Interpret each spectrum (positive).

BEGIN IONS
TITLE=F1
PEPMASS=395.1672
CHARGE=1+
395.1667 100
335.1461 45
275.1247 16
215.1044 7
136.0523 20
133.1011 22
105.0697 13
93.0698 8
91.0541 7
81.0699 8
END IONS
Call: Losses from the precursor: C2H4O2 to 335.1461, C6H12O6 to 215.1044. Small ions: 105.0697 C8H9+, 93.0698 C7H9+, 91.0541 C7H7+, 81.0699 C6H9+. Often a marker: 91.0541 (benzyl or tropylium); isomers are possible. RT 293 s.

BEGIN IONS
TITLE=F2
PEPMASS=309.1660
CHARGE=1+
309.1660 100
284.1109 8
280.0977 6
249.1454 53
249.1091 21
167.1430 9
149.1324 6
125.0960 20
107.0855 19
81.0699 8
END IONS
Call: Ion formula probably C15H26NaO5+. A better scan would help confirm this. Confidence 0.61. RT 293 s.
Assigned peaks: 81.0699 C6H9+; 107.0855 C8H11+; 125.0960 C8H13O+ (loss of C7H13NaO4); 149.1324 C11H17+ (loss of C4H9NaO5); 167.1430 C11H19O+ (loss of C4H7NaO4); 249.1091 C12H18NaO4+ (loss of C3H8O); 249.1454 C13H22NaO3+ (loss of C2H4O2); 309.1660 C15H26NaO5+ (precursor)

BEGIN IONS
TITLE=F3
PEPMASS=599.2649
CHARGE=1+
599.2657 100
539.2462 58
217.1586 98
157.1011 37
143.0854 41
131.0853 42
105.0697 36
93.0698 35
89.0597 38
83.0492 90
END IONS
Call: Losses from the precursor: C2H4O2 to 539.2462. Small ions: 157.1011 C12H13+, 143.0854 C11H11+, 131.0853 C10H11+, 105.0697 C8H9+, 93.0698 C7H9+, 89.0597 C4H9O2+, 83.0492 C5H7O+. Often a marker: 89.0597 (polyethylene glycol unit); isomers are possible. Candidate ion formulas, none certain: C24H43N2O15+, score 0.44. RT 294 s.

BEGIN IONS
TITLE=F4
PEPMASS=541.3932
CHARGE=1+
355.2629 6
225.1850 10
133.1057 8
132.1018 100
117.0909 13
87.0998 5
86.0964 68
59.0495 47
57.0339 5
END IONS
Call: Small ions: 132.1018 C6H14NO2+, 117.0909 C6H13O2+, 86.0964 C5H12N+, 59.0495 C3H7O+. Often a marker: 86.0964 (leucine or isoleucine immonium); isomers are possible. RT 294 s.

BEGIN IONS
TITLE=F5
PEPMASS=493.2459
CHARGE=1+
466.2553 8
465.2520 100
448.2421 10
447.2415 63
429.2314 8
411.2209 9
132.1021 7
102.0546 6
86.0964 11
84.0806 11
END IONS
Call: Losses from the precursor: CO to 465.2520, CH2O2 to 447.2415. Small ions: 132.1021 C6H14NO2+, 102.0546 C4H8NO2+, 86.0964 C5H12N+, 84.0806 C5H10N+. RT 294 s.

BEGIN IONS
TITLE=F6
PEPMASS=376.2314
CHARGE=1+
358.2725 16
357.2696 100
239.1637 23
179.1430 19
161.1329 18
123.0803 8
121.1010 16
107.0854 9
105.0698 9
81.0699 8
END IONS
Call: Ion formula C18H34NO7+; adduct and structure open. A better scan would help confirm this. Some main peaks are unassigned, so the spectrum may be mixed. RT 295 s.

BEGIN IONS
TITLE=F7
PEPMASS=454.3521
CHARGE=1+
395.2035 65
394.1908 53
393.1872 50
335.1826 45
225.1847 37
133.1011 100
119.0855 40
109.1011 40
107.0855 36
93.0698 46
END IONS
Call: Ion formula probably C26H48NO5+. Confidence 0.56. RT 296 s.
Assigned peaks: 93.0698 C7H9+; 107.0855 C8H11+; 109.1011 C8H13+; 119.0855 C9H11+; 225.1847 C14H25O2+

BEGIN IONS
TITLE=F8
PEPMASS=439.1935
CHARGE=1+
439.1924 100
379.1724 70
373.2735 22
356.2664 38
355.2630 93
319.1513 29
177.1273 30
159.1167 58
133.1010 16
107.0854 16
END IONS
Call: Ion C20H32NaO9+, likely [M+Na]+ of C20H32O9; structure open. Confidence 0.97. RT 297 s.
Assigned peaks: 107.0854 C8H11+; 159.1167 C12H15+; 177.1273 C12H17O+; 319.1513 C16H24NaO5+ (loss of C4H8O4); 379.1724 C18H28NaO7+ (loss of C2H4O2); 439.1924 C20H32NaO9+ (precursor)

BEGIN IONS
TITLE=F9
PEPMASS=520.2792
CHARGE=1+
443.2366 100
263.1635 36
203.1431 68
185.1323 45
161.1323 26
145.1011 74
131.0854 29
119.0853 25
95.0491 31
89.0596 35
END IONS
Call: Small ions: 161.1323 C12H17+, 145.1011 C11H13+, 131.0854 C10H11+, 119.0853 C9H11+, 95.0491 C6H7O+, 89.0596 C4H9O2+. Often a marker: 89.0596 (polyethylene glycol unit); isomers are possible. RT 298 s.

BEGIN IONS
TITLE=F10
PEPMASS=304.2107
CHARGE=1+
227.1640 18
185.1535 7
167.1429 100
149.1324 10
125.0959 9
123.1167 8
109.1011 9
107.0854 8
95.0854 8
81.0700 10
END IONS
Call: Ion C15H30NO5+, likely [M+NH4]+ of C15H26O5; structure open. Confidence 0.81. RT 299 s.
Assigned peaks: 81.0700 C6H9+; 95.0854 C7H11+; 107.0854 C8H11+ (loss of C7H19NO5); 109.1011 C8H13+ (loss of C7H17NO5); 123.1167 C9H15+ (loss of C6H15NO5); 125.0959 C8H13O+ (loss of C7H17NO4); 149.1324 C11H17+ (loss of C4H13NO5); 167.1429 C11H19O+ (loss of C4H11NO4); 185.1535 C11H21O2+ (loss of C4H9NO3); 227.1640 C13H23O3+ (loss of C2H7NO2)

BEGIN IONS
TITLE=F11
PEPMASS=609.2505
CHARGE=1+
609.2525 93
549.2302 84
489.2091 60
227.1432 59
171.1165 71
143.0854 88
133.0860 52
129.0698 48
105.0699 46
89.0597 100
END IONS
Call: Ion C28H42NaO13+, likely [M+Na]+ of C28H42O13; structure open. Confidence 0.79. RT 299 s.
Assigned peaks: 89.0597 C4H9O2+; 105.0699 C8H9+; 129.0698 C10H9+; 143.0854 C11H11+; 171.1165 C13H15+; 227.1432 C16H19O+; 549.2302 C26H38NaO11+ (loss of C2H4O2); 609.2525 C28H42NaO13+ (precursor)

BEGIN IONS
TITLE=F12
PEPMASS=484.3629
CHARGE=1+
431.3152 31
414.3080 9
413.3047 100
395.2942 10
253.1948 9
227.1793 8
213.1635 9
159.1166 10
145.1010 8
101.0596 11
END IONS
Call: Likely CC(CCCC(CO)C(=O)O)C1CCC2C3C(O)CC4CC(O)CCC4(C)C3CC(O)C12C or a close isomer (C27H46O6, [M+NH4]+). Confidence 0.88. RT 299 s.
Candidates for C27H46O6 [M+NH4]+, with the chance of each: CC(CCC(O)C(C)C(=O)O)C1CCC2C3C(O)CC4CC(O)CCC4(C)C3CC(O)C12C 0.09; CC(CCCC(CO)C(=O)O)C1CCC2C3C(O)CC4CC(O)CCC4(C)C3CC(O)C12C 0.08; CC(CCCC(C)C1CCC2C3C(O)CC4CC(O)CC(O)C4(C)C3CC(O)C12C)C(=O)O 0.03; something else 0.80
Assigned peaks: 101.0596 C5H9O2+; 145.1010 C11H13+; 159.1166 C12H15+; 213.1635 C16H21+; 227.1793 C17H23+; 253.1948 C19H25+; 395.2942 C27H39O2+ (loss of H11NO4); 413.3047 C27H41O3+ (loss of H9NO3); 431.3152 C27H43O4+ (loss of 2 H2O + NH3)

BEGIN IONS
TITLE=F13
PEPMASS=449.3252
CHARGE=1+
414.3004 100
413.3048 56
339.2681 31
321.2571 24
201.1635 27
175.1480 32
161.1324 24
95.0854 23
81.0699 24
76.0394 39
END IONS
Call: Ion formula C27H45O5+; adduct and structure open. Confidence 1.00. RT 300 s.
Assigned peaks: 81.0699 C6H9+; 95.0854 C7H11+; 161.1324 C12H17+; 175.1480 C13H19+; 201.1635 C15H21+; 321.2571 C24H33+ (loss of C3H12O5); 339.2681 C24H35O+ (loss of C3H10O4); 413.3048 C27H41O3+ (loss of 2 H2O)

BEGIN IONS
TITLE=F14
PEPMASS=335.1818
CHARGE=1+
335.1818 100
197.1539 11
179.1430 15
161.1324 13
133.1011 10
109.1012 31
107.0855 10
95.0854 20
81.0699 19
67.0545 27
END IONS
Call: Ion C17H28NaO5+, likely [M+Na]+ of C17H28O5; structure open. This ion alone may not settle the call. Confidence 0.82. RT 300 s.
Assigned peaks: 67.0545 C5H7+; 81.0699 C6H9+; 95.0854 C7H11+; 107.0855 C8H11+; 109.1012 C8H13+; 161.1324 C12H17+ (loss of C5H11NaO5); 179.1430 C12H19O+ (loss of C5H9NaO4); 197.1539 C12H21O2+ (loss of C5H7NaO3); 335.1818 C17H28NaO5+ (precursor)

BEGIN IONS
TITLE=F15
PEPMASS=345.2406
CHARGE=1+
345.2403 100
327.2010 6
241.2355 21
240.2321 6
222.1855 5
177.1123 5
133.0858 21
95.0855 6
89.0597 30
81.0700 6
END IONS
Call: Ion formula probably C22H33O3+. A better scan would help confirm this. Confidence 0.81. RT 301 s.
Assigned peaks: 81.0700 C6H9+; 95.0855 C7H11+; 345.2403 C22H33O3+ (precursor)

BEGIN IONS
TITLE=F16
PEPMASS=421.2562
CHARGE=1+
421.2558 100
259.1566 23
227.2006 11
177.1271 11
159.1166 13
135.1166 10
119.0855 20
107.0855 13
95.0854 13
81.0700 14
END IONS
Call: Ion C22H38NaO6+, likely [M+Na]+ of C22H38O6; structure open. A better scan would help confirm this. Confidence 0.75. RT 301 s.
Assigned peaks: 81.0700 C6H9+; 95.0854 C7H11+; 107.0855 C8H11+; 119.0855 C9H11+; 135.1166 C10H15+; 159.1166 C12H15+; 177.1271 C12H17O+; 227.2006 C14H27O2+ (loss of C8H11NaO4); 421.2558 C22H38NaO6+ (precursor)

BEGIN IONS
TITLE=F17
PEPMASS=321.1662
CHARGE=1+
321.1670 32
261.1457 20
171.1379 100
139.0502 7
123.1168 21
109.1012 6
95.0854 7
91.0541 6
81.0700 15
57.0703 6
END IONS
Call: Ion C16H26NaO5+, likely [M+Na]+ of C16H26O5; structure open. Confidence 0.76. RT 302 s.
Assigned peaks: 57.0703 C4H9+; 81.0700 C6H9+; 91.0541 C7H7+; 95.0854 C7H11+; 109.1012 C8H13+; 123.1168 C9H15+ (loss of C7H11NaO5); 171.1379 C10H19O2+ (loss of C6H7NaO3); 261.1457 C14H22NaO3+ (loss of C2H4O2); 321.1670 C16H26NaO5+ (precursor)

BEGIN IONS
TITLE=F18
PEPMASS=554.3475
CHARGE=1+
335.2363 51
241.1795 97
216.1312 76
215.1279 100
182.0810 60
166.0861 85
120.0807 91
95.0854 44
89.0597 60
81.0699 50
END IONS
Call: Ion C33H48NO6+, likely [M+H]+ of C33H47NO6; structure open. Likely class: Steroids and steroid derivatives. A better scan would help confirm this. Confidence 0.85. RT 302 s.
Candidates for C33H47NO6 [M+H]+, with the chance of each: CC(CCC(=O)NC(Cc1ccccc1)C(=O)O)C1CCC2C3C(=O)CC4CC(O)CCC4(C)C3CC(O)C12C (in silico) 0.10; something else 0.90
Assigned peaks: 81.0699 C6H9+; 95.0854 C7H11+; 120.0807 C8H10N+; 166.0861 C9H12NO2+; 182.0810 C9H12NO3+; 215.1279 C11H19O4+; 241.1795 C14H25O3+; 335.2363 C24H31O+

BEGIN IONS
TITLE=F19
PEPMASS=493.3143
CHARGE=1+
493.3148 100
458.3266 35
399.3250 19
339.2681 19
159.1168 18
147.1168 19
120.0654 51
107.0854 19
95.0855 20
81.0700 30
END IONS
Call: Small ions: 159.1168 C12H15+, 147.1168 C11H15+, 120.0654 C4H10NO3+, 107.0854 C8H11+, 95.0855 C7H11+, 81.0700 C6H9+. RT 303 s.

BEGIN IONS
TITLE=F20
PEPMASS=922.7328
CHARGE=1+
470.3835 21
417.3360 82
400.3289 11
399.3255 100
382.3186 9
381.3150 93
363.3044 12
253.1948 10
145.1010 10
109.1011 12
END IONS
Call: Likely 5beta-cholestane-3alpha,7alpha,12alpha,24,26-pentol, CC(CO)C(O)CCC(C)C1CCC2C3C(O)CC4CC(O)CCC4(C)C3CC(O)C12C or a close isomer (C27H48O5, [2M+NH4]+). Likely class: Steroids and steroid derivatives. This ion alone may not settle the call. Confidence 0.72. RT 303 s.
Assigned peaks: 109.1011 C8H13+; 145.1010 C11H13+; 253.1948 C19H25+; 363.3044 C27H39+; 381.3150 C27H41O+; 399.3255 C27H43O2+; 417.3360 C27H45O3+; 470.3835 C27H52NO5+

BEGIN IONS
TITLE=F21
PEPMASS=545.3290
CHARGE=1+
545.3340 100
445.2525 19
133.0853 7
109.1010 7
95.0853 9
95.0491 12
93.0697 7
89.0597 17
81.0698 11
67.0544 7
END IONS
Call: Small ions: 109.1010 C8H13+, 95.0853 C7H11+, 95.0491 C6H7O+, 93.0697 C7H9+, 89.0597 C4H9O2+, 81.0698 C6H9+, 67.0544 C5H7+. Often a marker: 89.0597 (polyethylene glycol unit); isomers are possible. RT 304 s.

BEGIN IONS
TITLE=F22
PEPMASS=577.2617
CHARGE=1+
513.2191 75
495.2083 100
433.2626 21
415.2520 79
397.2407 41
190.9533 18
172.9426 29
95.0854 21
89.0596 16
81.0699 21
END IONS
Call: Small ions: 95.0854 C7H11+, 89.0596 C4H9O2+, 81.0699 C6H9+. Often a marker: 89.0596 (polyethylene glycol unit); isomers are possible. RT 305 s.

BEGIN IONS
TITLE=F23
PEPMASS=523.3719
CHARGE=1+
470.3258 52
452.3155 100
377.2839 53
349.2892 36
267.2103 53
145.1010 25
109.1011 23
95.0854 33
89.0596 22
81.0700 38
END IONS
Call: Ion formula probably C29H51N2O6+. Confidence 0.55. RT 307 s.
Assigned peaks: 81.0700 C6H9+; 95.0854 C7H11+; 109.1011 C8H13+; 145.1010 C11H13+; 267.2103 C20H27+; 349.2892 C26H37+ (loss of C3H14N2O6); 377.2839 C27H37O+ (loss of C2H14N2O5); 452.3155 C29H42NO3+ (loss of H9NO3); 470.3258 C29H44NO4+ (loss of 2 H2O + NH3)

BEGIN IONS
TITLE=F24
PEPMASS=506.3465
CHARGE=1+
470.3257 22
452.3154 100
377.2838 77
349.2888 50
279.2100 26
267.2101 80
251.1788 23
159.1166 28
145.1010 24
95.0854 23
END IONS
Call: Ion C29H48NO6+, likely [M+H]+ of C29H47NO6; structure open. Likely class: Steroids and steroid derivatives. Confidence 0.87. RT 307 s.
Assigned peaks: 95.0854 C7H11+; 145.1010 C11H13+; 159.1166 C12H15+; 251.1788 C19H23+; 267.2101 C20H27+; 349.2888 C26H37+ (loss of C3H11NO6); 377.2838 C27H37O+ (loss of C2H11NO5); 452.3154 C29H42NO3+ (loss of 3 H2O); 470.3257 C29H44NO4+ (loss of 2 H2O)

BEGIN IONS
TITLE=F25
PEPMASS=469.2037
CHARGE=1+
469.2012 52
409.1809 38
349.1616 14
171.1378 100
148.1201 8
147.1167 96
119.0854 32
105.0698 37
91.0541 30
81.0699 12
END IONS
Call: Ion C21H34NaO10+, likely [M+Na]+ of C21H34O10; structure open. Likely class: Carboxylic acids and derivatives. Confidence 0.90. RT 308 s.
Assigned peaks: 81.0699 C6H9+; 91.0541 C7H7+; 105.0698 C8H9+; 119.0854 C9H11+; 147.1167 C11H15+; 171.1378 C10H19O2+; 349.1616 C17H26NaO6+ (loss of C4H8O4); 409.1809 C19H30NaO8+ (loss of C2H4O2); 469.2012 C21H34NaO10+ (precursor)

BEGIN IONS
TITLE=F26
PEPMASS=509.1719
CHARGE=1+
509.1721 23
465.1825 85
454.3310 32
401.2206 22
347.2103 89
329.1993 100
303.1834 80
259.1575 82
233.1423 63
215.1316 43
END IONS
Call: Losses from the precursor: CO2 to 465.1825. RT 310 s.

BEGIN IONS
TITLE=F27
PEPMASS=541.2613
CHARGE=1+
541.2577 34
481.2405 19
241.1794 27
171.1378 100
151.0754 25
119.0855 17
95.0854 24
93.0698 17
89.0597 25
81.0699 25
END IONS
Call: Ion formula probably C27H41O11+. A better scan would help confirm this. Confidence 0.70. RT 310 s.
Assigned peaks: 81.0699 C6H9+; 89.0597 C4H9O2+; 93.0698 C7H9+; 95.0854 C7H11+; 119.0855 C9H11+; 151.0754 C9H11O2+; 171.1378 C10H19O2+; 241.1794 C14H25O3+; 481.2405 C25H37O9+ (loss of C2H4O2); 541.2577 C27H41O11+ (precursor)

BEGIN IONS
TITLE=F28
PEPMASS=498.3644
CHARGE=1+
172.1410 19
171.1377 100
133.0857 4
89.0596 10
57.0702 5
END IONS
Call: Ion formula probably C24H52NO9+. A better scan would help confirm this. Confidence 0.60. RT 311 s.
Assigned peaks: 57.0702 C4H9+; 89.0596 C4H9O2+; 171.1377 C10H19O2+

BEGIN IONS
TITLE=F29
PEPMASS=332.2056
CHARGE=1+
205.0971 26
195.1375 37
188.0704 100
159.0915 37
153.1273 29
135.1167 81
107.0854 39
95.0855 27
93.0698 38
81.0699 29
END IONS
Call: Ion C16H30NO6+, likely [M+NH4]+ of C16H26O6; structure open. A better scan would help confirm this. Confidence 0.84. RT 311 s.
Assigned peaks: 81.0699 C6H9+; 93.0698 C7H9+; 95.0855 C7H11+; 107.0854 C8H11+; 135.1167 C10H15+ (loss of C6H15NO6); 153.1273 C10H17O+ (loss of C6H13NO5); 195.1375 C12H19O2+ (loss of C4H11NO4)

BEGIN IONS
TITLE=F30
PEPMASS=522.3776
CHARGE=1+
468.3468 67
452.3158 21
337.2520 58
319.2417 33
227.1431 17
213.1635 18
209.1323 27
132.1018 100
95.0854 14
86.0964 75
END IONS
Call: Likely Leucocholic acid, CC(C)CC(NC(=O)CCC(C)C1CCC2C3C(O)CC4CC(O)CCC4(C)C3CC(O)C12C)C(=O)O or a close isomer (C30H51NO6, [M+H]+). Confidence 0.89. RT 313 s.
Assigned peaks: 86.0964 C5H12N+; 95.0854 C7H11+; 132.1018 C6H14NO2+; 209.1323 C16H17+; 213.1635 C16H21+; 227.1431 C16H19O+; 452.3158 C29H42NO3+ (loss of CH10O3); 468.3468 C30H46NO3+ (loss of 3 H2O)

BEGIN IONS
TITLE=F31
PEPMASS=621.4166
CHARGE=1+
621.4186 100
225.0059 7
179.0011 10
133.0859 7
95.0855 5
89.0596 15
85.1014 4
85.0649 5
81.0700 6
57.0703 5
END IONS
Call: Tentatively CCCCCCCCCCOCCOCCOCCOCCOCCOCCOCCOCCOCCOCCO or a related isomer (C30H62O11, [M+Na]+). A better scan would help confirm this. Confidence 0.61. RT 313 s.
Candidates for C30H62O11 [M+Na]+, with the chance of each: CCCCCCCCCCOCCOCCOCCOCCOCCOCCOCCOCCOCCOCCO 0.61; something else 0.39
Assigned peaks: 57.0703 C4H9+; 81.0700 C6H9+; 85.0649 C5H9O+; 85.1014 C6H13+; 89.0596 C4H9O2+; 95.0855 C7H11+; 621.4186 C30H62NaO11+ (precursor)

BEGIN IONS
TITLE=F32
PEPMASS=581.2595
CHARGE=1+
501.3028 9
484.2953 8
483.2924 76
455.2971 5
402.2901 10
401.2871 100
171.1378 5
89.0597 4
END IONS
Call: Ion formula probably C24H46NaO12S+. Confidence 0.74. RT 314 s.
Assigned peaks: 89.0597 C4H9O2+; 171.1378 C10H19O2+; 401.2871 C20H42NaO6+ (loss of C4H4O6S); 455.2971 C23H44NaO7+ (loss of CH2O5S); 483.2924 C24H44NaO8+ (loss of H2O4S); 501.3028 C24H46NaO9+ (loss of SO3)

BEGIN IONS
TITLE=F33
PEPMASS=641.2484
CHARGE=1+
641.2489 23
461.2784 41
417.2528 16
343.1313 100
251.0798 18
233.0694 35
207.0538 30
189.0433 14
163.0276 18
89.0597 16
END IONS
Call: Small ions: 89.0597 C4H9O2+. Often a marker: 89.0597 (polyethylene glycol unit); isomers are possible. RT 316 s.

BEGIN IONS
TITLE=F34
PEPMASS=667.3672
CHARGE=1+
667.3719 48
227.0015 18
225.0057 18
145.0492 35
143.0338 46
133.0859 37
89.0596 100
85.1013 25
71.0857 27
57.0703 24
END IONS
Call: Small ions: 89.0596 C4H9O2+, 85.1013 C6H13+, 71.0857 C5H11+, 57.0703 C4H9+. Often a marker: 89.0596 (polyethylene glycol unit); isomers are possible. RT 317 s.

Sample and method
Species: Homo sapiens
Mass spectrometer: Q Exactive
Study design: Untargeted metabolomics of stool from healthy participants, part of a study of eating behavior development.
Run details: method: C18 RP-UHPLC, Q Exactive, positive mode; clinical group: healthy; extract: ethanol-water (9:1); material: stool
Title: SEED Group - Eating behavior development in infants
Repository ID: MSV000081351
